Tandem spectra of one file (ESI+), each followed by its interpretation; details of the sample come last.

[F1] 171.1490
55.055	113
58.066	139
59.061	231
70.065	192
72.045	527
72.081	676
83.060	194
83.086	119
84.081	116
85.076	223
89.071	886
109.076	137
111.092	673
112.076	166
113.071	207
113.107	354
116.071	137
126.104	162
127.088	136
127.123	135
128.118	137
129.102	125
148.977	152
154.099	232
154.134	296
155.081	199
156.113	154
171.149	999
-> [M+H]+ of C9H18N2O; best candidate, uncertain: 3-Cyclohexyl-1,1-dimethylurea, CN(C)C(=O)NC1CCCCC1. This scan alone may not settle the call. RT 4.8 min.
Peak formulas, by exact mass: 55.055 = C4H7+ | 58.066 = C3H8N+ | 59.061 = C2H7N2+ | 70.065 = C4H8N+ | 72.045 = C3H6NO+ | 72.081 = C4H10N+ | 83.060 = C4H7N2+ | 83.086 = C6H11+ | 84.081 = C5H10N+ | 85.076 = C4H9N2+ | 89.071 = C3H9N2O+ | 109.076 = C6H9N2+ | 111.092 = C6H11N2+ | 112.076 = C6H10NO+ | 113.071 = C5H9N2O+ | 113.107 = C6H13N2+ | 127.123 = C7H15N2+ | 129.102 = C6H13N2O+ | 171.149 = C9H19N2O+ (precursor)
Chance of each structure for C9H18N2O [M+H]+: 3-Cyclohexyl-1,1-dimethylurea, CN(C)C(=O)NC1CCCCC1 (51%) | N,N,4,4,6-pentamethyl-5,6-dihydro-1,3-oxazin-2-amine, CC1CC(C)(C)N=C(N(C)C)O1 (5%) | other (44%)

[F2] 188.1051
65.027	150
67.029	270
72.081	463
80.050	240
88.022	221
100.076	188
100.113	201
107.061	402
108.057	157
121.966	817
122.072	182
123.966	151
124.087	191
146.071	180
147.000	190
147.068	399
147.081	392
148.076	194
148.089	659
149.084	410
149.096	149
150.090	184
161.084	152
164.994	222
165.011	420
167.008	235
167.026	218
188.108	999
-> Low-mass fragments fit 149.096 C10H13O+, 100.113 C6H14N+, 80.050 C5H6N+, 72.081 C4H10N+, 67.029 C3H3N2+. RT 4.9 min.

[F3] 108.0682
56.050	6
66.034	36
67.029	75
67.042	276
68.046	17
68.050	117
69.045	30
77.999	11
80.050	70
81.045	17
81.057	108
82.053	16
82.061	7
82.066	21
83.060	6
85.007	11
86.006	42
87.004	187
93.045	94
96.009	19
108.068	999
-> Mass differences fit HCN to 81.057. Low-mass fragments fit 93.045 C5H5N2+, 81.045 C4H5N2+, 80.050 C5H6N+, 69.045 C3H5N2+, 68.050 C4H6N+, 67.029 C3H3N2+, 66.034 C4H4N+. RT 4.9 min.

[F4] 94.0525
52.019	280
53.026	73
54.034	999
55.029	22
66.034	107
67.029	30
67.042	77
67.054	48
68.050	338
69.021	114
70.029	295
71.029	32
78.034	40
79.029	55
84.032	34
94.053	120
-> Low-mass fragments fit 79.029 C4H3N2+, 66.034 C4H4N+, 54.034 C3H4N+, 52.019 C3H2N+. RT 4.8 min.

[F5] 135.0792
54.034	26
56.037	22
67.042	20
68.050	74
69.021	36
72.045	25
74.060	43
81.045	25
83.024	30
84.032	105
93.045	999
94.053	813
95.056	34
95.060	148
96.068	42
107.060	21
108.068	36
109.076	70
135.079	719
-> Low-mass fragments fit 95.060 C5H7N2+, 93.045 C5H5N2+, 68.050 C4H6N+. RT 4.9 min.

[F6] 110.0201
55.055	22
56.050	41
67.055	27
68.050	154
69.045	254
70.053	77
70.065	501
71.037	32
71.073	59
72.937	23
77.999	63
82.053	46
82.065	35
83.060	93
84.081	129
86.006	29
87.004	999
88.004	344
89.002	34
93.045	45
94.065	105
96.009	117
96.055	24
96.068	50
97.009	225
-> Unassigned. RT 4.9 min.

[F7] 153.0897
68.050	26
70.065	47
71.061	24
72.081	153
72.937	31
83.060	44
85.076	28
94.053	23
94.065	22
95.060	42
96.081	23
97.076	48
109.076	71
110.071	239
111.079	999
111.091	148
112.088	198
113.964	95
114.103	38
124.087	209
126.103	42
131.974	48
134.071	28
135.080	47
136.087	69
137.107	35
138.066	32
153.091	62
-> Mass differences fit C2H2O to 111.079. Low-mass fragments fit 109.076 C6H9N2+, 72.081 C4H10N+. RT 4.8 min.

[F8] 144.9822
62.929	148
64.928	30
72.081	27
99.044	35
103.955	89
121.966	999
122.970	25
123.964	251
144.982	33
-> Reads as inorganic or metal-containing ion. RT 4.9 min.

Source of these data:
Source: Mus musculus
MS platform: Q-Exactive
Preparation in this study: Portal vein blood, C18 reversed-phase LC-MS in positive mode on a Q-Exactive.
Sample metadata: latitude and longitude as deposited: 32.84 N, 117.26 W; genotype: LDLR knockout; treatment: intermittent hypoxia (IHH); time: 6 weeks; medium: high-fat diet; material: portal vein blood; method: C18 reversed-phase, positive mode, Q-Exactive
Data set: Mouse Blood Metabolites
Keywords: Mouse, Blood
Repository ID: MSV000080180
